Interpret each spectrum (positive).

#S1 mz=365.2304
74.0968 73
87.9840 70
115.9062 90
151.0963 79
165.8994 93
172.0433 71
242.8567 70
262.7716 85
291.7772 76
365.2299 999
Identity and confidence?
Ion formula probably C19H34NaO5+. Another ion of the same compound would help confirm this. Retention 285 s.

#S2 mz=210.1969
72.0811 81 C4H10N+
80.9481 83
96.0809 89 C6H10N+
100.1121 145 C6H14N+
111.0917 75 C6H11N2+ (C6H13N lost)
123.0805 84
139.1231 999 C8H15N2+ (C4H9N lost)
140.1264 110
141.1384 93 C8H17N2+ (C4H7N lost)
167.1545 506 C10H19N2+ (C2H5N lost)
What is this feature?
Ion formula probably C12H24N3+. Retention 287 s.

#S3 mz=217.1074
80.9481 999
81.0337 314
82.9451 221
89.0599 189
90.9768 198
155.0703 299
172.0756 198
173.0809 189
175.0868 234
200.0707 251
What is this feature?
By mass alone: 173.0809 C8H13O4+, 155.0703 C8H11O3+, 89.0599 C4H9O2+, 81.0337 C5H5O+. Often a marker: 89.0599 (polyethylene glycol unit); isomers are possible. No formula scored well. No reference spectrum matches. Retention 287 s.

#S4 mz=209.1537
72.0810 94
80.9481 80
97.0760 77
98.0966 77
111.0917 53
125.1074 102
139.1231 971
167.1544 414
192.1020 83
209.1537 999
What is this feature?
Ion formula probably C13H21O2+. A better scan would help confirm this. Some main peaks are unassigned, so the spectrum may be mixed. Retention 289 s.

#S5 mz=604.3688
67.0546 181 C5H7+
83.0857 144 C6H11+
97.1013 358 C7H13+
109.1013 288 C8H13+
125.0962 474 C8H13O+
171.1018 178 C9H15O3+
189.1122 325 C9H17O4+
198.1490 138 C11H20NO2+
227.1280 999 C12H19O4+
399.2380 300 C21H35O7+
Identity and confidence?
Ion formula probably C30H54NO11+. Retention 292 s.

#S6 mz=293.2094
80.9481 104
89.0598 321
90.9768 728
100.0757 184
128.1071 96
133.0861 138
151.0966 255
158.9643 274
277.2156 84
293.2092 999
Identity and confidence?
By mass alone: 133.0861 C6H13O3+, 128.1071 C7H14NO+, 100.0757 C5H10NO+, 89.0598 C4H9O2+. Often a marker: 133.0861 (polyethylene glycol unit), 89.0598 (polyethylene glycol unit); isomers are possible. No formula scored well. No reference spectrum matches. Retention 293 s.

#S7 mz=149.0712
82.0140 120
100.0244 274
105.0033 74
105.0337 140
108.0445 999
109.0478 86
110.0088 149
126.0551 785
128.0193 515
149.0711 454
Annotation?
Composition C8H9N2O+; not identified further. Retention 294 s.

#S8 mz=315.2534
57.0704 999 C4H9+
67.0546 272 C5H7+
81.0701 375 C6H9+
83.0857 275 C6H11+
97.1013 364 C7H13+
109.1013 460 C8H13+
127.1118 610 C8H15O+
135.1169 406 C10H15+
149.0598 335
279.2321 649 C18H31O2+ (2 H2O lost)
Annotation?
Tentatively the lipid FA 18:1;O2 (C18H34O4, [M+H]+). Retention 295 s.

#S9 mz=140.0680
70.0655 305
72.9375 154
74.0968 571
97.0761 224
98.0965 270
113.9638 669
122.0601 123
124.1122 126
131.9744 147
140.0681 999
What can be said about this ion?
By mass alone: 70.0655 C4H8N+. Often a marker: 70.0655 (proline immonium); isomers are possible. No formula scored well. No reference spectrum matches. Retention 295 s.

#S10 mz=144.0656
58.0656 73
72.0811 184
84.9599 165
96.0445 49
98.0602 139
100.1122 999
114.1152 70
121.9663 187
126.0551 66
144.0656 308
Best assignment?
Composition C6H10NO3+; not identified further. Another ion of the same compound would help confirm this. Some main peaks are unassigned, so the spectrum may be mixed. Retention 295 s.

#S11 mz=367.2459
52.0514 7
52.9808 6
70.0403 12
85.0606 8
90.9768 20
121.1013 13 C9H13+
211.0943 60 C9H16NaO4+
250.9468 9
367.2458 999 C19H36NaO5+ (precursor)
Identity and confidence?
C19H36NaO5+; most likely C19H36O5 as [M+Na]+. No structure assigned. Another ion of the same compound would help confirm this. Retention 296 s.

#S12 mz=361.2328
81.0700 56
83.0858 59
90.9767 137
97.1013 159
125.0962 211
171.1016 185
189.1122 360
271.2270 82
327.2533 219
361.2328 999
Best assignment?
By mass alone: 171.1016 C9H15O3+, 125.0962 C8H13O+, 97.1013 C7H13+, 83.0858 C6H11+, 81.0700 C6H9+. No formula scored well. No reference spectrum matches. Retention 296 s.

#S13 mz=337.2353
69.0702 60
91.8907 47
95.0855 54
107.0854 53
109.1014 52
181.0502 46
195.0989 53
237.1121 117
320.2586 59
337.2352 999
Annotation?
Composition C18H34NaO4+; not identified further. Another ion of the same compound would help confirm this. Retention 297 s.

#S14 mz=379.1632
55.0549 63 C4H7+
73.0651 241 C4H9O+
74.0968 77 C4H12N+
81.0701 55 C6H9+
91.8928 68
109.1012 55 C8H13+
125.0962 88 C8H13O+
295.7693 54
351.7574 52
379.1631 999 C20H24N2NaO4+ (precursor)
Identity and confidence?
Ion formula probably C20H24N2NaO4+. A better scan would help confirm this. Retention 299 s.

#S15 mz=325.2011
57.0704 78 C4H9+
153.0548 57 C8H9O3+
181.0497 42 C9H9O4+
209.1174 767 C12H17O3+
210.1207 105
237.1123 999 C13H17O4+ (C5H12O lost)
238.1157 163
269.1385 268 C14H21O5+ (C4H8 lost)
293.1750 102 C17H25O4+ (CH4O lost)
325.2010 59 C18H29O5+ (precursor)
Best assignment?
C18H29O5+; most likely C18H28O5 as [M+H]+. No structure assigned. Retention 300 s.

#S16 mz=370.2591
74.0968 65
209.1174 665 C12H17O3+
210.1206 111
237.1123 999
238.1161 126
269.1386 401 C14H21O5+
293.1752 251 C17H25O4+ (C3H11NO lost)
325.2012 422 C18H29O5+ (C2H7N lost)
326.2049 104
370.2646 91
Best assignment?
Ion formula probably C20H36NO5+. Retention 300 s.

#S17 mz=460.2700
74.0967 147
95.0493 52 C6H7O+
107.0856 64 C8H11+
119.0856 811 C9H11+
120.0889 82
133.0649 999 C9H9O+
134.0682 137
135.0807 168 C9H11O+
149.0962 89 C10H13O+
281.1389 201 C15H21O5+
Best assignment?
C26H38NO6+; most likely C26H34O6 as [M+NH4]+. No structure assigned. Retention 302 s.

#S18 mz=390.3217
57.0704 148 C4H9+
71.0859 180 C5H11+
81.0701 220 C6H9+
95.0856 184 C7H11+
109.1012 126 C8H13+
149.0235 999
167.0340 118
245.2266 411 C18H29+
263.2372 322 C18H31O+
337.2739 132 C21H37O3+ (2 H2O + NH3 lost)
Which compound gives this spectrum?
Composition C21H44NO5+; not identified further. Class: Fatty Acyls. Retention 303 s.

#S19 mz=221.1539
57.0704 999 C4H9+ (piece *C(C)(C)C)
58.0656 168
90.9767 350
91.0544 56 C7H7+
119.0492 205 C8H7O+
137.0599 98 C8H9O2+ (C6H12 lost)
147.0803 70 C10H11O+ (C4H10O lost)
165.0911 202 C10H13O2+ (piece *C1=CC(=O)C=C(C(C)(C)C)C1=O)
178.1229 249
203.0817 79
Which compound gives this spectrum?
Likely 2,6-Di-tert-butyl-1,4-benzoquinone, CC(C)(C)C1=CC(=O)C=C(C(C)(C)C)C1=O (C14H20O2, [M+H]+). Retention 306 s.
Structure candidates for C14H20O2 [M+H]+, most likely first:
  2,6-Di-tert-butyl-1,4-benzoquinone, CC(C)(C)C1=CC(=O)C=C(C(C)(C)C)C1=O (0.82)
  CC(C)(C)C1=CC(=O)C(C(C)(C)C)=CC1=O (0.07)
  not listed (0.11)

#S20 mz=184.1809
72.0811 887 C4H10N+
84.9599 189
113.1074 999 C6H13N2+ (C4H9N lost)
114.0915 422
114.9564 273
116.0707 222
117.9798 399
141.1386 208 C8H17N2+ (C2H5N lost)
149.0712 193
167.0816 239
What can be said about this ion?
Ion formula probably C10H22N3+. Retention 309 s.
Structure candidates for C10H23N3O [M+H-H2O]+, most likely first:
  N-[4-(4-aminobutylamino)butyl]acetamide, CC(=O)NCCCCNCCCCN (0.10)
  not listed (0.90)

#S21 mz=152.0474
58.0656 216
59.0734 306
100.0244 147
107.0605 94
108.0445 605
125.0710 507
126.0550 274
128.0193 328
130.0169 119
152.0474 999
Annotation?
Ion formula probably C6H11KNO+. Another ion of the same compound would help confirm this. Some main peaks are unassigned, so the spectrum may be mixed. Retention 312 s.

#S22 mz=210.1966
70.0655 85 C4H8N+
72.0811 144 C4H10N+
98.0965 77 C6H12N+
100.1121 114 C6H14N+
111.0918 88 C6H11N2+ (C6H13N lost)
139.1231 999 C8H15N2+ (C4H9N lost)
140.1261 78
141.1387 77 C8H17N2+ (C4H7N lost)
153.0911 78
167.1544 566 C10H19N2+ (C2H5N lost)
Which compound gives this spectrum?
Ion formula probably C12H24N3+. Retention 314 s.

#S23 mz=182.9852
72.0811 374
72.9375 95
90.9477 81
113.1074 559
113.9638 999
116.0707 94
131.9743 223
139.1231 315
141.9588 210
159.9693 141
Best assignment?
Likely inorganic or metal-containing ion. Retention 314 s.

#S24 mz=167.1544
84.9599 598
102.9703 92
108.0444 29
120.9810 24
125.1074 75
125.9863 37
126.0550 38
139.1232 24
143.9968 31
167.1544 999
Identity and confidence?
Ion formula probably C10H19N2+. May be an in-source fragment. Retention 315 s.

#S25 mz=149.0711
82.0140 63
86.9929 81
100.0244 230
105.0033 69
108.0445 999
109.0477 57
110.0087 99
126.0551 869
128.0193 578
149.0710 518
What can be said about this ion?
Composition C8H9N2O+; not identified further. Some main peaks are unassigned, so the spectrum may be mixed. Retention 316 s.

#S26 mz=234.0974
73.0287 999 C3H5O2+
133.0649 81
175.0866 57
179.1062 59
188.0919 359 C8H14NO4+ (CH2O2 lost)
189.0949 69
215.0811 65
217.0975 144
217.1075 78
234.0967 179 C9H16NO6+ (precursor)
Annotation?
Ion formula probably C9H16NO6+. A better scan would help confirm this. Retention 318 s.

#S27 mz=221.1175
57.0704 279 C4H9+
58.0657 303
90.9767 434
119.0491 307 C8H7O+
161.0961 688 C11H13O+ (C2H4O2 lost)
165.0548 832 C9H9O3+ (C4H8 lost)
175.1118 122 C12H15O+ (CH2O2 lost)
178.1229 373
179.1068 758 C11H15O2+ (C2H2O lost)
221.1176 999 C13H17O3+ (precursor)
What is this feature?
C13H17O3+; most likely C13H16O3 as [M+H]+. No structure assigned. Retention 319 s.
Structure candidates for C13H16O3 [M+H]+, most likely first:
  1-(5-Acetyl-2-hydroxyphenyl)-3-methylbutan-1-one, CC(=O)c1ccc(O)c(C(=O)CC(C)C)c1 (0.11)
  7-tert-butyl-1-oxaspiro[4.5]deca-6,9-diene-2,8-dione, CC(C)(C)C1=CC2(C=CC1=O)CCC(=O)O2 (0.03)
  not listed (0.86)

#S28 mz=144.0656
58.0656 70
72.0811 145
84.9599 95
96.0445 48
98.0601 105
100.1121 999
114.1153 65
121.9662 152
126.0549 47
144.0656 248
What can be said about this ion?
Composition C6H10NO3+; not identified further. Another ion of the same compound would help confirm this. Some main peaks are unassigned, so the spectrum may be mixed. Retention 320 s.

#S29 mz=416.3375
81.0702 216 C6H9+
89.0598 239
95.0855 194 C7H11+
107.0856 134 C8H11+
109.1012 162 C8H13+
151.0966 198 C6H15O4+
233.2269 170
279.2323 155
353.2690 999 C21H37O4+ (C2H9NO lost)
354.2727 210
What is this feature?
Ion formula probably C23H46NO5+. Retention 322 s.

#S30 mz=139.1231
70.0655 60 C4H8N+ (C4H7N lost)
74.0967 113 C4H12N+ (C4H3N lost)
94.0652 71 C6H8N+ (C2H7N lost)
97.0761 87 C5H9N2+ (C3H6 lost)
98.0965 105 C6H12N+ (C2H3N lost)
111.0918 76 C6H11N2+ (C2H4 lost)
116.9720 76
121.0761 33
122.0602 53
139.1231 999 C8H15N2+ (precursor)
Annotation?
Ion formula probably C8H15N2+. Retention 324 s.

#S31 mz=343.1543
60.0449 29
74.0968 28
85.0286 42 C4H5O2+
91.8917 28
105.0336 465 C7H5O+
106.0370 32
163.0755 999 C10H11O2+
164.0789 133
283.2634 300
298.2735 32
What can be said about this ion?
Tentatively Di(propylene glycol) dibenzoate, CC(COCC(C)OC(=O)c1ccccc1)OC(=O)c1ccccc1 (C20H22O5, [M+H]+). Class: Benzene and substituted derivatives. Retention 326 s.
Structure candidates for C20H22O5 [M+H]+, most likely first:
  Di(propylene glycol) dibenzoate, CC(COCC(C)OC(=O)c1ccccc1)OC(=O)c1ccccc1 (0.59)
  2-(2-benzoyloxypropoxy)propyl benzoate, CC(COC(=O)c1ccccc1)OCC(C)OC(=O)c1ccccc1 (0.11)
  3-(3-benzoyloxypropoxy)propyl benzoate, O=C(OCCCOCCCOC(=O)c1ccccc1)c1ccccc1 (0.10)
  2-(1-benzoyloxypropan-2-yloxy)propyl benzoate, CC(COC(=O)c1ccccc1)OC(C)COC(=O)c1ccccc1 (0.09)
  not listed (0.11)

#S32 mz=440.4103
62.0605 183 C2H8NO+
89.0599 88
90.9768 67
102.0914 204 C5H12NO+
119.0857 369 C9H11+
283.2634 490 C18H35O2+
300.2907 115 C18H38NO2+
340.3215 696 C21H42NO2+
341.3251 186
440.4101 999 C27H54NO3+ (precursor)
What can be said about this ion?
C27H54NO3+; most likely C27H53NO3 as [M+H]+. No structure assigned. Retention 330 s.

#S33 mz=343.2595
95.0856 132 C7H11+
122.0965 375 C8H12N+
136.0758 229 C8H10NO+
141.0911 233 C8H13O2+
150.0915 156 C9H12NO+
168.1020 515 C9H14NO2+
196.0969 999
197.1002 122
214.1075 562 C10H16NO4+
252.1594 160
Identity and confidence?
C18H35N2O4+; most likely C18H31NO4 as [M+NH4]+. No structure assigned. Retention 333 s.

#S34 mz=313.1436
69.0703 110 C5H9+
71.0860 186 C5H11+
81.0702 156 C6H9+
91.0543 999 C7H7+
95.0856 88 C7H11+
99.0806 122 C6H11O+
147.1170 168 C11H15+
149.0236 391 C8H5O3+
277.2163 100
279.2321 211
Identity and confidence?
[M+H]+ of C19H20O4; probably Benzyl butyl phthalate, CCCCOC(=O)c1ccccc1C(=O)OCc1ccccc1 or a near isomer. Class: Benzene and substituted derivatives. Retention 333 s.
Structure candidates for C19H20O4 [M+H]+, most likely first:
  Benzyl butyl phthalate, CCCCOC(=O)c1ccccc1C(=O)OCc1ccccc1 (0.17)
  not listed (0.83)

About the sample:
Species: Homo sapiens
Mass spectrometer: Q Exactive
Material: human milk
MassIVE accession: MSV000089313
